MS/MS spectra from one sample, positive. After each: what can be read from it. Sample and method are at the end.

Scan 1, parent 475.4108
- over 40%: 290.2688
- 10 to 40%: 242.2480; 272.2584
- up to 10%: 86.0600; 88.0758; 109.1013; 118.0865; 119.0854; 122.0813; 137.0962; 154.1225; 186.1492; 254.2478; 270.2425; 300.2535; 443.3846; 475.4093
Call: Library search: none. Ranked ion formulas (unconfirmed): C26H55N2O5+ 0.90. Under C26H55N2O5+: assigned ions: 290.2688 C16H36NO3+, 272.2584 C16H34NO2+, 270.2425 C16H32NO2+, 242.2480 C15H32NO+, 186.1492 C10H20NO2+, 88.0758 C4H10NO+. Retention 9.6 min.

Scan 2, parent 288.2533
- over 40%: 116.0707 [C5H10NO2+]; 288.2532 [C16H34NO3+ precursor]
- 10 to 40%: 102.0550 [C4H8NO2+]
- up to 10%: 85.1012; 86.0601; 103.0628; 120.0650; 210.2214; 270.2420 [C16H32NO2+]
Call: [M+H]+ of C16H33NO3; a weak lead is 2-(dodecylamino)-3-hydroxybutanoic acid, CCCCCCCCCCCCNC(C(=O)O)C(C)O or something close to it. Confidence 0.59. Retention 9.0 min.
Candidates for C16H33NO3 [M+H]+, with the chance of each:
2-(dodecylamino)-3-hydroxybutanoic acid, CCCCCCCCCCCCNC(C(=O)O)C(C)O, p=0.59
none of these, p=0.41

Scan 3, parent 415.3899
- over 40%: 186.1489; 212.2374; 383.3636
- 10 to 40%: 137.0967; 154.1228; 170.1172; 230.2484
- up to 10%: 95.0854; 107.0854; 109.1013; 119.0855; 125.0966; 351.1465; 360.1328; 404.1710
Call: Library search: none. Ranked ion formulas (unconfirmed): C24H51N2O3+ 0.87. The first would be C24H50N2O3 as [M+H]+. Under C24H51N2O3+: peaks explained: 383.3636 C23H47N2O2+, 230.2484 C14H32NO+, 212.2374 C14H30N+, 186.1489 C10H20NO2+, 170.1172 C9H16NO2+, 154.1228 C9H16NO+, 137.0967 C9H13O+, 119.0855 C9H11+. Neutral losses: CH4O to 383.3636. Retention 9.6 min.

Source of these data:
Source given for the study: environmental samples
Acquired on: Q Exactive
Material: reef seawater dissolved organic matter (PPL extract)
Extract: solid-phase extraction (PPL)
Setting: coral reef, Moorea
Project: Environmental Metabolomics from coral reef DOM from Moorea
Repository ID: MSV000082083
